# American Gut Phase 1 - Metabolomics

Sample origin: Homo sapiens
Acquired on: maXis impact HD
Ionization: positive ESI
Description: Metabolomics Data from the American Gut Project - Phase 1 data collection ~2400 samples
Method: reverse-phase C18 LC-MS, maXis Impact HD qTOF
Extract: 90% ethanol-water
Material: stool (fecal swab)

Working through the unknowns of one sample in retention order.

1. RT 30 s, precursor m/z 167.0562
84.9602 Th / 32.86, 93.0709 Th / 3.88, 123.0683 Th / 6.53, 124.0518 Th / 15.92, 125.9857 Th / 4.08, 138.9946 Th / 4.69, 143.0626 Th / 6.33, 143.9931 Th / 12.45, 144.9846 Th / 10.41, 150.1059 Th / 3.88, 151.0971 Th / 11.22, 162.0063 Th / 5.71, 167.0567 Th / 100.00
Ion formula probably C6H7N4O2+. A better scan would help confirm this.

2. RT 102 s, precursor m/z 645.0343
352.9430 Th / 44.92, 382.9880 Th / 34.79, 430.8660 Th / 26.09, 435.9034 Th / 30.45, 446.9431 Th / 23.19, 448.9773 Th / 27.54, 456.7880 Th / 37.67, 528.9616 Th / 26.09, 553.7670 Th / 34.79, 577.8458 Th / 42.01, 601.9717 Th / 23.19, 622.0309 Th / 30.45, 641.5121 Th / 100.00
Likely inorganic or metal-containing ion. Confidence 0.65.

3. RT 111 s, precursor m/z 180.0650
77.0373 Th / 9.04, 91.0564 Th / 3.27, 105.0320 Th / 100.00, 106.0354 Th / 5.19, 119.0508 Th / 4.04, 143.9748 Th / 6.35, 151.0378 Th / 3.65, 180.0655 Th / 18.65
Ion formula C9H10NO3+; adduct and structure open. A better scan would help confirm this. Much of the strong signal is not assigned to this ion.

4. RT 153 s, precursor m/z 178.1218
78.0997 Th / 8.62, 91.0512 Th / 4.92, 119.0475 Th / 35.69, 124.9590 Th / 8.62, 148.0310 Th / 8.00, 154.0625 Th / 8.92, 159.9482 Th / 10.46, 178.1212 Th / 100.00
Ion formula probably C11H16NO+.

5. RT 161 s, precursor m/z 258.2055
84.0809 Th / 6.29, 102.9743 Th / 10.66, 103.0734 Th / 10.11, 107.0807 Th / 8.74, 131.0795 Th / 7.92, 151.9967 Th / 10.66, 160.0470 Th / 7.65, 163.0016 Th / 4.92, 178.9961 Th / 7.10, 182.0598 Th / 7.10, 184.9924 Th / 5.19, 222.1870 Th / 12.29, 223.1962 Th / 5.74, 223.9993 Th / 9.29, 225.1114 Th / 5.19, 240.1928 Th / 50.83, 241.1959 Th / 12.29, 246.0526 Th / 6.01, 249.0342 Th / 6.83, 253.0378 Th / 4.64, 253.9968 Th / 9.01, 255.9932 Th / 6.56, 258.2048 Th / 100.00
Ion formula C14H28NO3+; adduct and structure open. A better scan would help confirm this.

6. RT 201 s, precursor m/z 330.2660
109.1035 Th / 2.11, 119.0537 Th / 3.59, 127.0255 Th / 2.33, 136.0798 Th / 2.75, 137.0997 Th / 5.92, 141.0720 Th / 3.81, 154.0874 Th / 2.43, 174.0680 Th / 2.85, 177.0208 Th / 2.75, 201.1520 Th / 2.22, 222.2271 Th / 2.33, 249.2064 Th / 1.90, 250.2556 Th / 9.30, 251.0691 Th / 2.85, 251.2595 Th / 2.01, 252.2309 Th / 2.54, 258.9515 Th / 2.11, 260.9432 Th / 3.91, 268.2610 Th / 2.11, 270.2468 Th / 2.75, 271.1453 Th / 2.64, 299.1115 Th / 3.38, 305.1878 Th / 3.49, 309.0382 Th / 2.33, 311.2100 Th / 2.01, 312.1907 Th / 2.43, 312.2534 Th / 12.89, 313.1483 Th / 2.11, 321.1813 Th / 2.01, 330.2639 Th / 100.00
Ion formula probably C18H36NO4+. A better scan would help confirm this.

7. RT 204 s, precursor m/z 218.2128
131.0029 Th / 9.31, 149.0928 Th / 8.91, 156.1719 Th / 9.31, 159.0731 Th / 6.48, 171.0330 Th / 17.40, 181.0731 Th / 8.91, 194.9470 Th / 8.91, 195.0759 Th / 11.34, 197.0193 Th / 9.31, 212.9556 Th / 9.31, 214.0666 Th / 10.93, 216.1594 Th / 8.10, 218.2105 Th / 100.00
Ion formula probably C12H28NO2+. A better scan would help confirm this.

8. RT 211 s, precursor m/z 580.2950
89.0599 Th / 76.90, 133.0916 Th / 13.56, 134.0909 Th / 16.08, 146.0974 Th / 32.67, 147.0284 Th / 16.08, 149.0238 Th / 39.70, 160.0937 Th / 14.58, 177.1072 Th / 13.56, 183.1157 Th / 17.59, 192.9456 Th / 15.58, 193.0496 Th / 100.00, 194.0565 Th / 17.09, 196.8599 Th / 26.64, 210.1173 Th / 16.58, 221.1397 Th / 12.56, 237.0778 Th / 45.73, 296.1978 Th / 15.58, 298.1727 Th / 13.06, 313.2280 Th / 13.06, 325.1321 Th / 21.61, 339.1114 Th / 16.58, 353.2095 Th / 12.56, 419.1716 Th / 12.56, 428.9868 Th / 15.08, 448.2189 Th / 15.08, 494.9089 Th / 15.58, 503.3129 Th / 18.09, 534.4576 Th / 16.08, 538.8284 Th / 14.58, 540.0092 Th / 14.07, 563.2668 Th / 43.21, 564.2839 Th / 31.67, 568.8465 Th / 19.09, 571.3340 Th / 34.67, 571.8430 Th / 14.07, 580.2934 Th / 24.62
Mass differences fit NH3 to 563.2668. Low-mass fragments fit 89.0599 C4H9O2+.

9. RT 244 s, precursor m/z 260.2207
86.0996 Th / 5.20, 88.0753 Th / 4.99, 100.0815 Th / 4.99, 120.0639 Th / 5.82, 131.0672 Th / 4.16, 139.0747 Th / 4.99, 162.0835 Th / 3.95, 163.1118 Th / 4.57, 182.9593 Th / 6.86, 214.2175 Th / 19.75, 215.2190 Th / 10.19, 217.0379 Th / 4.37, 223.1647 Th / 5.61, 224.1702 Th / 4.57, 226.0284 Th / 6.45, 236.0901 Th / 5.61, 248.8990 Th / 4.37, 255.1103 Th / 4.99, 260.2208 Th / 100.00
Ion formula C14H30NO3+; adduct and structure open. A better scan would help confirm this.

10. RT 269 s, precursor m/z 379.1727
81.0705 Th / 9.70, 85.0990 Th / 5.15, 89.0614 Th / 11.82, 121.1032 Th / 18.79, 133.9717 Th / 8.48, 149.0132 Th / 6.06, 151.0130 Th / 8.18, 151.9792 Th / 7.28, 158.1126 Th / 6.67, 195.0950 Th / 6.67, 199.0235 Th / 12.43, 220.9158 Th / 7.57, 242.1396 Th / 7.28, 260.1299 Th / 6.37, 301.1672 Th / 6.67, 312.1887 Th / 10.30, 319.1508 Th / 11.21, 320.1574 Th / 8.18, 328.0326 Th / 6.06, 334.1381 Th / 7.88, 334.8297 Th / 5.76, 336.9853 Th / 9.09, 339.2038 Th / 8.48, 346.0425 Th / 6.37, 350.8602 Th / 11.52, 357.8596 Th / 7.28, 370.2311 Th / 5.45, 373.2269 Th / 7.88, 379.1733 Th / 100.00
Ion formula C18H28NaO7+; adduct and structure open. A better scan would help confirm this.

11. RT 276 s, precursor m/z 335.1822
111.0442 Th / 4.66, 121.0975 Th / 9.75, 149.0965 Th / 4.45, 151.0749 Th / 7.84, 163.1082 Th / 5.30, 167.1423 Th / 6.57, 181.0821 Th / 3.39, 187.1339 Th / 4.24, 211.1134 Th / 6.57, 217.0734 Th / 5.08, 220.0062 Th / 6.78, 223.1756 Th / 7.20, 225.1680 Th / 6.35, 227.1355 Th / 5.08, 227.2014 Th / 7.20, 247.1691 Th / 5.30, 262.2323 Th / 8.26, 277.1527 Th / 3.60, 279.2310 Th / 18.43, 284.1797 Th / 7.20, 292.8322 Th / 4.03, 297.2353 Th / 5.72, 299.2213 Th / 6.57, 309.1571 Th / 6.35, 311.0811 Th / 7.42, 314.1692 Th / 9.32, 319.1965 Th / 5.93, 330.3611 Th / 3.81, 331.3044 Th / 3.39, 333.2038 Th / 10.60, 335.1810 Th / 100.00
Ion formula probably C17H28NaO5+. This ion alone may not settle the call.

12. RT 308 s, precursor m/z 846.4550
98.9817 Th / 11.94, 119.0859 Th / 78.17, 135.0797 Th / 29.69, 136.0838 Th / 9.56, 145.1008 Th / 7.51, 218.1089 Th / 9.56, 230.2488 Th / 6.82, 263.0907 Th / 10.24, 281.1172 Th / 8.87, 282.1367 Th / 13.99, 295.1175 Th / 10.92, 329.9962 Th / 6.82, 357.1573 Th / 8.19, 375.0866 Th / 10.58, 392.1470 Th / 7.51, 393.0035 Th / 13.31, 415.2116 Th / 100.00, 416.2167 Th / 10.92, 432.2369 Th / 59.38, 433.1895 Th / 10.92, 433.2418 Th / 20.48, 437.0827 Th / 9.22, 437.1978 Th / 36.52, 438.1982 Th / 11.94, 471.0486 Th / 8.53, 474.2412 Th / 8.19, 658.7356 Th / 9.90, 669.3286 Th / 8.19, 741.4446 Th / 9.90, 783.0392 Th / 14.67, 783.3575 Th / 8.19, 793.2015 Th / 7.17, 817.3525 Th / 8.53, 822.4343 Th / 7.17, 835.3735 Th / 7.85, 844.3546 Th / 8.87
Low-mass fragments fit 145.1008 C11H13+, 119.0859 C9H11+.

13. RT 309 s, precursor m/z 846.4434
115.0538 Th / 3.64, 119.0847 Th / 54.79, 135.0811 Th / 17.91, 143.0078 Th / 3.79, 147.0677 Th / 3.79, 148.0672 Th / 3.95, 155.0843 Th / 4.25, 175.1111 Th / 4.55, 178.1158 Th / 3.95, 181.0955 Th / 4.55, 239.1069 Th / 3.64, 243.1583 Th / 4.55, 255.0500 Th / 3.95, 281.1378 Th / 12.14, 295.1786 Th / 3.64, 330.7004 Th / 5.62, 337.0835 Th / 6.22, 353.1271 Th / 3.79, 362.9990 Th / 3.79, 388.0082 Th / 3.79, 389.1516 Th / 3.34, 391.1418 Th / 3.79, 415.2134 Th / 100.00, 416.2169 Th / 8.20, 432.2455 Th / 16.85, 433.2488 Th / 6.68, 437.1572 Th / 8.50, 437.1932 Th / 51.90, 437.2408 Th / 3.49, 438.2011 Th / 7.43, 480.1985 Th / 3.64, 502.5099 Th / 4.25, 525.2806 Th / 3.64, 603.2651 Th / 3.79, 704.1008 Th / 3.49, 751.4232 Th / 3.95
Low-mass fragments fit 135.0811 C9H11O+, 119.0847 C9H11+.

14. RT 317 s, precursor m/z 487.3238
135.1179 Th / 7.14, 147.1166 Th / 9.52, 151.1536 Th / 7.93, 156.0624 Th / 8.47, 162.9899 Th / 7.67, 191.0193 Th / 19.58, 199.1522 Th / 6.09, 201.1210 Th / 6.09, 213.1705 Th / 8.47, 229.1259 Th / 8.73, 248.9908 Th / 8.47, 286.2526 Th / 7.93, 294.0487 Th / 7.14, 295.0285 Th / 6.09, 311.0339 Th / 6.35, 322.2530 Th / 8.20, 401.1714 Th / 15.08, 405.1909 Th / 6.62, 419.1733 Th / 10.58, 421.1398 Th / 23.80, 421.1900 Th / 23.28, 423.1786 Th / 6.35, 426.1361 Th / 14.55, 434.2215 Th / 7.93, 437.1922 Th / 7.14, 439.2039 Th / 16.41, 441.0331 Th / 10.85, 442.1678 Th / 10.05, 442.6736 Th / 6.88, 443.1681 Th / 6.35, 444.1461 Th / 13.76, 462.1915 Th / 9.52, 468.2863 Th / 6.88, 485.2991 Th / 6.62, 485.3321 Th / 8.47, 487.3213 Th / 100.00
Low-mass fragments fit 147.1166 C11H15+.

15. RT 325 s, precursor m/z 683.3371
195.1110 Th / 11.00, 210.1528 Th / 11.00, 212.0558 Th / 5.98 C9H10NO5+, 266.0687 Th / 5.66, 321.2667 Th / 8.81, 325.3619 Th / 8.18, 331.2021 Th / 5.98 C19H27N2O3+, 333.1672 Th / 6.92 C19H25O5+, 335.1910 Th / 6.92, 337.2377 Th / 6.92 C20H33O4+, 339.2473 Th / 9.75 C15H35N2O6+, 353.1754 Th / 8.18 C22H25O4+, 357.1510 Th / 87.74 C12H25N2O10+, 358.1508 Th / 13.53 C16H24NO8+, 371.0917 Th / 10.69, 371.1565 Th / 100.00 C17H25NO8+•, 372.1472 Th / 12.89 C13H26NO11+, 375.1559 Th / 7.23 C19H23N2O6+, 389.1797 Th / 5.66 C18H29O9+, 390.1628 Th / 5.98, 391.2401 Th / 5.66, 443.2370 Th / 6.60 C21H35N2O8+, 477.2365 Th / 9.12, 509.2998 Th / 6.29 C30H41N2O5+ loss of C3H10O8, 515.2509 Th / 6.92, 564.2868 Th / 5.98, 577.3394 Th / 7.55 C32H49O9+ loss of CH2N2O4, 621.3082 Th / 8.18, 623.3081 Th / 5.66 C32H47O12+ loss of CH4N2O, 642.2826 Th / 6.29, 667.3329 Th / 5.98, 679.4615 Th / 11.32, 680.3090 Th / 6.60, 681.3010 Th / 9.44, 681.3430 Th / 11.00, 683.3304 Th / 27.37 C33H51N2O13+ precursor
[M+NH4]+ of C33H47NO13; best candidate, uncertain: Natamycin, CC1CC=CC=CC=CC=CC(OC2OC(C)C(O)C(N)C2O)CC2OC(O)(CC(O)CC3OC3C=CC(=O)O1)CC(O)C2C(=O)O. A better scan would help confirm this. Confidence 0.55.
Structure candidates for C33H47NO13 [M+NH4]+, most likely first: Natamycin, CC1CC=CC=CC=CC=CC(OC2OC(C)C(O)C(N)C2O)CC2OC(O)(CC(O)CC3OC3C=CC(=O)O1)CC(O)C2C(=O)O, p=0.55; not listed, p=0.45

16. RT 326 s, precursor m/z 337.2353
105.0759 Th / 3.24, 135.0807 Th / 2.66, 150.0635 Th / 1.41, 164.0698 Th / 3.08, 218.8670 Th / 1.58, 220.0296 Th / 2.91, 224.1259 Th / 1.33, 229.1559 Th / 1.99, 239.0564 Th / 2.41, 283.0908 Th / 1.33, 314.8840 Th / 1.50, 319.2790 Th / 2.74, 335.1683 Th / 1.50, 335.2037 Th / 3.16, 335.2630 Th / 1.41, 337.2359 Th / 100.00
Ion formula probably C20H33O4+. A better scan would help confirm this.
